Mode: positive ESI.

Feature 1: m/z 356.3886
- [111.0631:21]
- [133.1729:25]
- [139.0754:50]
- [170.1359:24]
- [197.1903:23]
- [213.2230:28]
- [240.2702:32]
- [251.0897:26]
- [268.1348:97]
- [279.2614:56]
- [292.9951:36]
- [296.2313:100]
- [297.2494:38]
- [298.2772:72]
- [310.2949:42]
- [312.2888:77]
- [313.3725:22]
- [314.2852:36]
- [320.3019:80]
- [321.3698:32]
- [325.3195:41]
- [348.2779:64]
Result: The ion is C23H50NO+. This scan alone may not settle the call. Some main peaks are unassigned, so the spectrum may be mixed. Eluted at 74.9 min.

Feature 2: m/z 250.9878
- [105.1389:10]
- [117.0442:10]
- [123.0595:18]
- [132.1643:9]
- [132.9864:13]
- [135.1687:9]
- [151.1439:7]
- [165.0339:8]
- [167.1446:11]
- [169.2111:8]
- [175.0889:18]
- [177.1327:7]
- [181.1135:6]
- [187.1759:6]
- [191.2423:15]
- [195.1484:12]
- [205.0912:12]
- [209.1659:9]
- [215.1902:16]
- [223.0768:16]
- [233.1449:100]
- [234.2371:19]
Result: Reads as inorganic or metal-containing ion. This scan alone may not settle the call. Estimated probability 0.78. Eluted at 75.2 min.

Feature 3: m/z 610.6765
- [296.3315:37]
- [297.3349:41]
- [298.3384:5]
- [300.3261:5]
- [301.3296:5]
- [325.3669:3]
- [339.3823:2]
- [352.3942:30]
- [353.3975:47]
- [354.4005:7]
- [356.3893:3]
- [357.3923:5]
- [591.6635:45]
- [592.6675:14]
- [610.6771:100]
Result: Tentative composition C41H86NO+. What was isolated is the M+2 isotope of that ion. Eluted at 75.2 min.

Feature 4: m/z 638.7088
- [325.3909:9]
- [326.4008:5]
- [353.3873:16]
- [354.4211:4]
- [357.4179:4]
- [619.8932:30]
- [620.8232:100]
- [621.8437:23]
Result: Reads as inorganic or metal-containing ion. Estimated probability 0.65. Eluted at 75.4 min.

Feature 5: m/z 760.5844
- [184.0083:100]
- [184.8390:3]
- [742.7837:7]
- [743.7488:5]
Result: Tentative composition C42H83NO8P+. This scan alone may not settle the call. Eluted at 75.5 min.

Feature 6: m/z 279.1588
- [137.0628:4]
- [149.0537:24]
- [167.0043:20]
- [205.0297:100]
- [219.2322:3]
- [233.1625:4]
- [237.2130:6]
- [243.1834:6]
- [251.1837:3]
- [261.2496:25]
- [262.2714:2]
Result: The ion is C16H23O4+. This scan alone may not settle the call. Some main peaks are unassigned, so the spectrum may be mixed. Eluted at 75.8 min.

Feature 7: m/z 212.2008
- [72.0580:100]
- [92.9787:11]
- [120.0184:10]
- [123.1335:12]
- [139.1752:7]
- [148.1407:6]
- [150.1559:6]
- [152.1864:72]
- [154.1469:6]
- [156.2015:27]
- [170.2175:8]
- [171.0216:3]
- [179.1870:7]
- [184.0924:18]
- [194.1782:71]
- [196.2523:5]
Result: Tentative composition C13H26NO+. Some main peaks are unassigned, so the spectrum may be mixed. Eluted at 75.9 min.

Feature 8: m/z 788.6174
- [184.0166:100] = C7H7NO3P+
- [184.9830:4]
- [524.5912:2]
- [647.7676:2]
- [728.7817:3]
- [770.8776:11]
- [771.8181:4]
Result: Tentative composition C44H87NO8P+. Estimated probability 0.51. Eluted at 75.9 min.

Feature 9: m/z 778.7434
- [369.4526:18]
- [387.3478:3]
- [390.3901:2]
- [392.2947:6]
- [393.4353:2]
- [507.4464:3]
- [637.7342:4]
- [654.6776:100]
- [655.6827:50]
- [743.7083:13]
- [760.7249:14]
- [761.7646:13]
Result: Tentative composition C53H96NO2+. Some main peaks are unassigned, so the spectrum may be mixed. Eluted at 76.1 min.

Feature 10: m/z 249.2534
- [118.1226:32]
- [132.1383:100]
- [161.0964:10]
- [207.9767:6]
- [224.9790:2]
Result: Low-mass fragments fit 132.1383 C7H18NO+, 118.1226 C6H16NO+. Eluted at 76.2 min.

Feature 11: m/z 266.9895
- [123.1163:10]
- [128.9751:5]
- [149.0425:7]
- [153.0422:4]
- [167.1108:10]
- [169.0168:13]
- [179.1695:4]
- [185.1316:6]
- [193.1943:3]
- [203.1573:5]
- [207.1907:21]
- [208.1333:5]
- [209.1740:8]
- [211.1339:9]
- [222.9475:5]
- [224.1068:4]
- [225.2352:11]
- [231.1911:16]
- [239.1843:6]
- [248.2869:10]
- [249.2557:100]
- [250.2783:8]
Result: Reads as inorganic or metal-containing ion. This scan alone may not settle the call. Estimated probability 0.78. Eluted at 76.3 min.

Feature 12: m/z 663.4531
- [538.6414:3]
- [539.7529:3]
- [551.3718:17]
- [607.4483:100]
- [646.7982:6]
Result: The ion is C42H64O4P+. This scan alone may not settle the call. Some main peaks are unassigned, so the spectrum may be mixed. Eluted at 76.9 min.

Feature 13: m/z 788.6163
- [184.0232:100] = C7H6NO5+
- [184.9697:6]
- [418.4516:12]
- [419.5052:5]
- [730.4295:3]
- [770.1673:2]
- [770.8317:7]
- [771.6935:3]
Result: Probably PC 36:1, C44H86NO8P, as [M+H]+. This scan alone may not settle the call. Estimated probability 0.71. Eluted at 76.9 min.

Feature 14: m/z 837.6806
- [146.9817:10] = C2H5NaO4P+
- [184.0733:4]
- [614.6217:2]
- [632.6338:2]
- [654.6151:100] = C42H81NNaO2+
- [778.6072:33] = C44H86NNaO6P+
- [837.6849:2] = C47H95N2NaO6P+ precursor
Result: Probably SM 42:1;O2, C47H95N2O6P, as [M+Na]+. Estimated probability 0.83. Eluted at 77.2 min.

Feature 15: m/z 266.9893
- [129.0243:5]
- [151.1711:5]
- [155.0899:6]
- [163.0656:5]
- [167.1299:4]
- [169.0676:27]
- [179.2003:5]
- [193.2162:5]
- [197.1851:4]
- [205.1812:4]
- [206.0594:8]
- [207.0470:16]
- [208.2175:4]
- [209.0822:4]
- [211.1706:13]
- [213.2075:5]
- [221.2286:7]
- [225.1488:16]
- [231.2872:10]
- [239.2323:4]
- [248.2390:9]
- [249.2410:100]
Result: Reads as inorganic or metal-containing ion. This scan alone may not settle the call. Estimated probability 0.78. Eluted at 77.3 min.

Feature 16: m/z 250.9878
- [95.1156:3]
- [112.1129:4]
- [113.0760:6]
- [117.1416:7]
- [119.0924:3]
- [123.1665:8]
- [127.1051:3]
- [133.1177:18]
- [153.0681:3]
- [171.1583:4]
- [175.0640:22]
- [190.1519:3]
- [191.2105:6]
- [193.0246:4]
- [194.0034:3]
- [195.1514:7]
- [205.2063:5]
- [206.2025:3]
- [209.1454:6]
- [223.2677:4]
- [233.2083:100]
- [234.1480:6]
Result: Reads as inorganic or metal-containing ion. This scan alone may not settle the call. Estimated probability 0.78. Eluted at 77.3 min.

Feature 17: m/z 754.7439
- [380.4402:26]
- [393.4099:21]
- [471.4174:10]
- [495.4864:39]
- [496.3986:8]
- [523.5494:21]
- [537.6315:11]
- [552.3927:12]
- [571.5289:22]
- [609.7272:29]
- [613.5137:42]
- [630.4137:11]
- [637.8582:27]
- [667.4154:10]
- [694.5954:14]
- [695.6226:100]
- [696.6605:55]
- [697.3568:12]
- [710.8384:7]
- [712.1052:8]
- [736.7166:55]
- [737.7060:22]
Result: Tentative composition C51H96NO2+. Some main peaks are unassigned, so the spectrum may be mixed. Eluted at 77.3 min.

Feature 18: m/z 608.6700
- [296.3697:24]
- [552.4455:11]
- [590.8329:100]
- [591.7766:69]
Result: Reads as inorganic or metal-containing ion. Estimated probability 0.80. Eluted at 77.5 min.

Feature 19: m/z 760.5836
- [183.9641:100] = C2H3NO7P+
- [391.4796:2]
- [504.4139:2]
- [636.7437:2]
- [700.4355:2]
- [742.8499:10]
- [743.6152:11]
Result: Tentative composition C42H83NO8P+. This scan alone may not settle the call. Estimated probability 0.78. Eluted at 77.6 min.

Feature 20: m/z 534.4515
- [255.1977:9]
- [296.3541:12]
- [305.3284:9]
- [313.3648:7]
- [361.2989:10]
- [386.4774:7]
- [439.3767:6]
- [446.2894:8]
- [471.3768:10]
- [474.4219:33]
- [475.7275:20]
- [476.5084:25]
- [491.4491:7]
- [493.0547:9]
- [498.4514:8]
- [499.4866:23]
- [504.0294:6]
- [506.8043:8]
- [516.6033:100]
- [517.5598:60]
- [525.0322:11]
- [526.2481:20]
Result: Tentative composition C33H60NO4+. Eluted at 77.6 min.

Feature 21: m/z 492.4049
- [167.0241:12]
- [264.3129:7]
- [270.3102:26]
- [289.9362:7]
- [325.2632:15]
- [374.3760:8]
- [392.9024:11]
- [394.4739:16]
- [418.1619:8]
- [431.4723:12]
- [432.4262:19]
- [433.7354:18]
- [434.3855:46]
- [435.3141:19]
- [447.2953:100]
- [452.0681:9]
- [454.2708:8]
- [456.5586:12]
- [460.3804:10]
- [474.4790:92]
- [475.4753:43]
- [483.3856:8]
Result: Tentative composition C30H54NO4+. This scan alone may not settle the call. Some main peaks are unassigned, so the spectrum may be mixed. Eluted at 77.8 min.

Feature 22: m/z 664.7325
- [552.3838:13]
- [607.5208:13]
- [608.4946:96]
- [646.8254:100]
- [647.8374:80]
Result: Reads as inorganic or metal-containing ion. Estimated probability 0.80. Eluted at 77.9 min.

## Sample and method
Organism: Homo sapiens
Instrument: LTQ Orbitrap Velos
Preparation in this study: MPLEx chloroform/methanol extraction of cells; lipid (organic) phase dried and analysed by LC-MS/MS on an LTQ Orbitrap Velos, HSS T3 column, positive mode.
Material: primary lung fibroblasts
Method: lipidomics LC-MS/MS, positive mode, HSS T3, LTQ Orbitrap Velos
Time: 12 h
Treatment: icMERS-CoV infection
Data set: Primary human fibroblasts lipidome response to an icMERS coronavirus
